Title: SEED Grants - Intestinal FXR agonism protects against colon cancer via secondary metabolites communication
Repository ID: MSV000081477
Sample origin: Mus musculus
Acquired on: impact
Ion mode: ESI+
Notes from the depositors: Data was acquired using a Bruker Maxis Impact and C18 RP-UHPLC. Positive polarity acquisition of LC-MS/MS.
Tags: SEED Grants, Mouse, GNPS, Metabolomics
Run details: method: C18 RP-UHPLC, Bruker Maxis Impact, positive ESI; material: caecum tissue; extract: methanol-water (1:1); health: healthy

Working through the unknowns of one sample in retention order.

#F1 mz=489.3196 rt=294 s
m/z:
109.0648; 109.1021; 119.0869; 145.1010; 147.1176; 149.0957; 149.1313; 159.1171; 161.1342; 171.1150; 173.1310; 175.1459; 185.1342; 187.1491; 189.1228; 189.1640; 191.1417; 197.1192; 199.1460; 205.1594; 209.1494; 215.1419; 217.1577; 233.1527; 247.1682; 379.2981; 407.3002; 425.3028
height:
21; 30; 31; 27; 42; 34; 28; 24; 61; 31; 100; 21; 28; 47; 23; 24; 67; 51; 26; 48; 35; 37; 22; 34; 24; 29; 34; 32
Best ion formula, uncertain: C29H45O6+.

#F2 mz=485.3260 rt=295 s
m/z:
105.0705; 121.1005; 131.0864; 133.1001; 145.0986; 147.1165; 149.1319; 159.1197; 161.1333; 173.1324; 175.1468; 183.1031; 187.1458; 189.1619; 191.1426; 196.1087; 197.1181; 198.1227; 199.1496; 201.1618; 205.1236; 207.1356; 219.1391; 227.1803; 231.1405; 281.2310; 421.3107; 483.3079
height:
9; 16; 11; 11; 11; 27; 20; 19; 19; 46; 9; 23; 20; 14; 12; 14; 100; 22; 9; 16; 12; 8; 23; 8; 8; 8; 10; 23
Composition C30H45O5+; not identified further. A better scan would help confirm this.

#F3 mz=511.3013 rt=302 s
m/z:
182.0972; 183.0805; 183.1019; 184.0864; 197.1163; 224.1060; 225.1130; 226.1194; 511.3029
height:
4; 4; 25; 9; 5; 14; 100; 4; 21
Best ion formula, uncertain: C29H44NaO6+. A better scan would help confirm this.

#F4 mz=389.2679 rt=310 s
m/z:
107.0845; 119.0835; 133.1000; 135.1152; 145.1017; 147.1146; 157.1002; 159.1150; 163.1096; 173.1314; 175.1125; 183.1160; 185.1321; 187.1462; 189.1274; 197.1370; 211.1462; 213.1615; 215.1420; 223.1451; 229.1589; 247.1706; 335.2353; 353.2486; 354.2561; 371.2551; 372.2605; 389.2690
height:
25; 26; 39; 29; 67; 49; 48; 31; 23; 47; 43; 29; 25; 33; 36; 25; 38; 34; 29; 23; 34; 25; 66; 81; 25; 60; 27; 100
Ion C24H37O4+, likely [M+H]+ of C24H36O4; structure open.

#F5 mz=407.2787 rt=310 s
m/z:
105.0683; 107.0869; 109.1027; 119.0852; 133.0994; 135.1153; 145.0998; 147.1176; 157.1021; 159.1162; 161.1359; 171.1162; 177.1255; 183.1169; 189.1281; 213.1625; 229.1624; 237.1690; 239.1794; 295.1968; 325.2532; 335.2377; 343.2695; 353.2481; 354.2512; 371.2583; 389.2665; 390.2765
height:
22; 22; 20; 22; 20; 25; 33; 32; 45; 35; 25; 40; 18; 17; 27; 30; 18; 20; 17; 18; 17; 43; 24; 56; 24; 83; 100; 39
Composition C24H39O5+; not identified further.

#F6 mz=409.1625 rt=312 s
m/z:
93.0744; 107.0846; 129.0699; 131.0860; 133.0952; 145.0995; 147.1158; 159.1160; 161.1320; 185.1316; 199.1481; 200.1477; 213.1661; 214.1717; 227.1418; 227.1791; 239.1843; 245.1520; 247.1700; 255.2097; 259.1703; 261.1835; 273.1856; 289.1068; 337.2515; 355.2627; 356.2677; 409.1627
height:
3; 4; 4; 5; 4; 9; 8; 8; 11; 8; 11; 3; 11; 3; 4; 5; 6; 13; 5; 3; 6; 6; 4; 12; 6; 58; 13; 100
Best ion formula, uncertain: C22H26NaO6+. A better scan would help confirm this.

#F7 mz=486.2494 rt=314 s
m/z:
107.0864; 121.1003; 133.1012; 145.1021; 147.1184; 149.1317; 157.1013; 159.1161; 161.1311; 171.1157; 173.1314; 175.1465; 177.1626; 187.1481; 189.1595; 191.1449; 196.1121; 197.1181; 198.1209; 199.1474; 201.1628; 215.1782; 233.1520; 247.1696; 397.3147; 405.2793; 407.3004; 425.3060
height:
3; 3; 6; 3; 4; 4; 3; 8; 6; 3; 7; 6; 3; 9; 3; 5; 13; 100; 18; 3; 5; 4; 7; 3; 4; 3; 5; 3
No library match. No formula scored well. Small ions: 173.1314 C13H17+, 159.1161 C12H15+, 133.1012 C10H13+.

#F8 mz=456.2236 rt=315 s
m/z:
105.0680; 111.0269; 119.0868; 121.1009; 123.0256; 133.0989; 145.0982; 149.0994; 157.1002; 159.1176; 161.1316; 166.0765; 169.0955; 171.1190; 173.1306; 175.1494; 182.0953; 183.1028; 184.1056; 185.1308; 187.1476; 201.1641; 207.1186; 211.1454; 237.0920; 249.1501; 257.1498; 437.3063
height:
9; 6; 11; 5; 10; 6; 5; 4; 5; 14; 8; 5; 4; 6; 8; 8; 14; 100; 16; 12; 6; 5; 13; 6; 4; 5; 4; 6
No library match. No formula scored well. Small ions: 161.1316 C12H17+, 157.1002 C12H13+.

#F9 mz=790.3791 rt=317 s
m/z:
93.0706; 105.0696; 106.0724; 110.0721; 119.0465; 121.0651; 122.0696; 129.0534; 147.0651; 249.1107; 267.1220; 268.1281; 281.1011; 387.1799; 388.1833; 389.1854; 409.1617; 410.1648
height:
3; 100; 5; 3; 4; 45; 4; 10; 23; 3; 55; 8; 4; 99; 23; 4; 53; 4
Best ion formula, uncertain: C44H56NO12+. Another ion of the same compound would help confirm this.
Peak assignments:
  105.0696 C8H9+
  121.0651 C8H9O+
  129.0534 C6H9O3+
  147.0651 C6H11O4+
  267.1220 C14H19O5+
  387.1799 C22H27O6+

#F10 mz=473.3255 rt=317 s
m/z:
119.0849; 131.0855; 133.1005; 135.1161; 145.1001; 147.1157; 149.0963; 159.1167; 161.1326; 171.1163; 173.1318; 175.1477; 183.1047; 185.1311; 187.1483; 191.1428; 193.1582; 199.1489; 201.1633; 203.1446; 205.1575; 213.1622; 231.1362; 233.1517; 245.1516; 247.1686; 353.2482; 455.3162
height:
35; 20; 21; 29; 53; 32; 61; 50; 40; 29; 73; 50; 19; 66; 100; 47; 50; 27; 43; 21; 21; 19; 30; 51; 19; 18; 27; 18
Ion C29H45O5+, likely [M+H]+ of C29H44O5; structure open.
Peak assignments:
  119.0849 C9H11+
  131.0855 C10H11+
  133.1005 C10H13+
  135.1161 C10H15+
  145.1001 C11H13+
  147.1157 C11H15+
  149.0963 C10H13O+
  159.1167 C12H15+
  161.1326 C12H17+
  171.1163 C13H15+
  173.1318 C13H17+
  175.1477 C13H19+
  185.1311 C14H17+
  187.1483 C14H19+
  191.1428 C13H19O+
  193.1582 C13H21O+
  201.1633 C15H21+
  205.1575 C14H21O+
  247.1686 C16H23O2+
  353.2482 C24H33O2+
  455.3162 C29H43O4+ (loss of H2O)

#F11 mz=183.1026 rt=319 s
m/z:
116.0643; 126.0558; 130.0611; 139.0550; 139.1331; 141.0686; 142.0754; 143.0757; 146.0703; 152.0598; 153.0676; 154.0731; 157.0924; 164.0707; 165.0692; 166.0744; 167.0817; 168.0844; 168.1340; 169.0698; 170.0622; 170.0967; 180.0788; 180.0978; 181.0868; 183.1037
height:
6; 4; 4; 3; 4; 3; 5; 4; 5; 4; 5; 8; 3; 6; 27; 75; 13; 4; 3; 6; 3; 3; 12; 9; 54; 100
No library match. No formula scored well.

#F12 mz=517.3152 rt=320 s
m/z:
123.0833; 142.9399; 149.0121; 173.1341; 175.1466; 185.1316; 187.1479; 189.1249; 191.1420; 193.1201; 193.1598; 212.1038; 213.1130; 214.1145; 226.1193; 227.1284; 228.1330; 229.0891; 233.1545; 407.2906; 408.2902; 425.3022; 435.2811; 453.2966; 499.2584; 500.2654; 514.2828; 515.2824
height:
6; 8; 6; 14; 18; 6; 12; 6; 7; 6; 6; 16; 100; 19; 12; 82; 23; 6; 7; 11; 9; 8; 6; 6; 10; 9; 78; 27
Best ion formula, uncertain: C30H45O7+. A better scan would help confirm this.

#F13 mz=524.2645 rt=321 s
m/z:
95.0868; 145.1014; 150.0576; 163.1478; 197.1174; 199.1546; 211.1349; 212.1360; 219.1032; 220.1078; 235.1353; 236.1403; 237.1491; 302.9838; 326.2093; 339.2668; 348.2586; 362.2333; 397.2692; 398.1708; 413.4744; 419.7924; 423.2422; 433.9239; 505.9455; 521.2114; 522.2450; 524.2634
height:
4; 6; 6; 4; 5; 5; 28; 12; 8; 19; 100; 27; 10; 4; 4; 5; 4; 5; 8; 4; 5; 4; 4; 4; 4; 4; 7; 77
Best ion formula, uncertain: C30H38NO7+.
Peak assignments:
  145.1014 C11H13+
  163.1478 C12H19+
  197.1174 C11H17O3+
  211.1349 C15H17N+•
  235.1353 C17H17N+•
  339.2668 C24H35O+
  362.2333 C21H32NO4+
  524.2634 precursor

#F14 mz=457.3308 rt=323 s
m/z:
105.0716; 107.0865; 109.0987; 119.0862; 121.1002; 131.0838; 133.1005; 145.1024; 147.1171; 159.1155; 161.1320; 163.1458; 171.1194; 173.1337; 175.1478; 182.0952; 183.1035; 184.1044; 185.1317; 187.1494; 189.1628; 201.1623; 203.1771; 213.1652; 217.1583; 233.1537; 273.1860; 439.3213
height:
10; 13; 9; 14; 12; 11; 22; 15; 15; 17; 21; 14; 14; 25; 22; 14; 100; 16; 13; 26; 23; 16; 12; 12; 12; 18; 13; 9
Composition C29H45O4+; not identified further. A better scan would help confirm this.

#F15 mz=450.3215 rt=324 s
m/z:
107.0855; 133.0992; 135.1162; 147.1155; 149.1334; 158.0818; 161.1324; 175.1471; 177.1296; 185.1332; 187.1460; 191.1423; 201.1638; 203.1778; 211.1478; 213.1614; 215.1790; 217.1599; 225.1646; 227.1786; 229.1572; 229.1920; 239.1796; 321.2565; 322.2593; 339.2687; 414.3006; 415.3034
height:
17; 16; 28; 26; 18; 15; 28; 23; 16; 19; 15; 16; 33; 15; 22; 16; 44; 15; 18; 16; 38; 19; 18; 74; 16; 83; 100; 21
[M+H]+ of C26H43NO5, probably Glycoursodeoxycholic acid, CC(CCC(=O)NCC(=O)O)C1CCC2C3C(O)CC4CC(O)CCC4(C)C3CCC12C. Class: Steroids and steroid derivatives.
Peak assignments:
  107.0855 C8H11+
  135.1162 C10H15+
  158.0818 C7H12NO3+ (piece *C(C)CCC(=O)NCC(=O)O)
  161.1324 C12H17+
  175.1471 C13H19+
  191.1423 C13H19O+
  201.1638 C15H21+
  211.1478 C16H19+
  215.1790 C16H23+
  227.1786 C17H23+
  229.1572 C16H21O+
  239.1796 C18H23+
  321.2565 C24H33+
  339.2687 C24H35O+
  414.3006 C26H40NO3+ (loss of 2 H2O)
Ranked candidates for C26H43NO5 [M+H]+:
  Glycoursodeoxycholic acid, CC(CCC(=O)NCC(=O)O)C1CCC2C3C(O)CC4CC(O)CCC4(C)C3CCC12C 81%
  glycodeoxycholic acid, CC(CCC(=O)NCC(=O)O)C1CCC2C3CCC4CC(O)CCC4(C)C3CC(O)C12C 3%
  not listed 16%

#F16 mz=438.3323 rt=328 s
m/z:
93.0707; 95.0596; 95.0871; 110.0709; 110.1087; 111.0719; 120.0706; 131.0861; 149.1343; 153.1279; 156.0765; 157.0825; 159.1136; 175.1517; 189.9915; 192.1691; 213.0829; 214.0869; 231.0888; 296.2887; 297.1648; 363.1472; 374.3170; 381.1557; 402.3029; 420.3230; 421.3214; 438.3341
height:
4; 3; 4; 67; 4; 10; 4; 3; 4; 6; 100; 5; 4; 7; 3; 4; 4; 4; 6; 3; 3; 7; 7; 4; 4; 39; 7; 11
Ion C24H44N3O4+, likely [M+H]+ of C24H43N3O4; structure open. A better scan would help confirm this.
Peak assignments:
  93.0707 C7H9+
  110.0709 C5H8N3+
  153.1279 C10H17O+
  156.0765 C6H10N3O2+
  374.3170 C23H40N3O+ (loss of CH2O2 + H2O)
  438.3341 precursor
Ranked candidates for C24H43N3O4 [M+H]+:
  CCCCCCCCCCCCCCCC(O)CC(=O)NC(Cc1cnc[nH]1)C(=O)O (in silico) 11%
  not listed 89%

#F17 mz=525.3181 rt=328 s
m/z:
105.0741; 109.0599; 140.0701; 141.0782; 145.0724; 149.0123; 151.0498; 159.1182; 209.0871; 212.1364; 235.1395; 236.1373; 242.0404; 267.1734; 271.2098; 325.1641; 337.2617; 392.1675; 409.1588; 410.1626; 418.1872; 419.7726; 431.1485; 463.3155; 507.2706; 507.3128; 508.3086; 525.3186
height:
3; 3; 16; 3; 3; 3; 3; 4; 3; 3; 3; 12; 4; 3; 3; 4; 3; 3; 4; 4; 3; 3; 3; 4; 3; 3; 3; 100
Best ion formula, uncertain: C30H46NaO6+. A better scan would help confirm this.

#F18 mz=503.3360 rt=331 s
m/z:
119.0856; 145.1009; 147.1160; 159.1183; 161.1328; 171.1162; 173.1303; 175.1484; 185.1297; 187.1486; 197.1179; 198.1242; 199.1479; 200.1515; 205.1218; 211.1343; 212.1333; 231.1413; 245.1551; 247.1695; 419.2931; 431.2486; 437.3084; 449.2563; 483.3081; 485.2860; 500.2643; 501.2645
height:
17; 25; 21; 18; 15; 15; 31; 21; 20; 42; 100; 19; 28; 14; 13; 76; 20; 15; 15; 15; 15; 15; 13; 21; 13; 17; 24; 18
Best ion formula, uncertain: C30H47O6+.

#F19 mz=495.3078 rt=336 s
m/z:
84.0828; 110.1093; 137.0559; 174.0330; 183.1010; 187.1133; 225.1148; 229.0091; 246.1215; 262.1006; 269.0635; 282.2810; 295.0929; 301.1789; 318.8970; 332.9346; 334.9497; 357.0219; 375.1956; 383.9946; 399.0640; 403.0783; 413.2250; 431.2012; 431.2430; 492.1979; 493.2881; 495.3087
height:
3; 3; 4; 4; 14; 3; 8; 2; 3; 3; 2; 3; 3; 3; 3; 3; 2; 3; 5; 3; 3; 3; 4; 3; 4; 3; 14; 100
Composition C29H44NaO5+; not identified further. Another ion of the same compound would help confirm this.
